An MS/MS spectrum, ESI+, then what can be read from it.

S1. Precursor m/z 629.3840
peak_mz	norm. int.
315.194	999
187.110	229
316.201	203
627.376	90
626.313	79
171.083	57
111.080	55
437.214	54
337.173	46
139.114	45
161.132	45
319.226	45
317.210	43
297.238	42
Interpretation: Best ion formula, uncertain: C40H53O6+. Another ion of the same compound would help confirm this. Confidence 0.73. RT 5.5 min.
Peak assignments: 319.226 C20H31O3+ | 317.210 C20H29O3+ | 315.194 C20H27O3+ | 161.132 C12H17+ | 111.080 C7H11O+
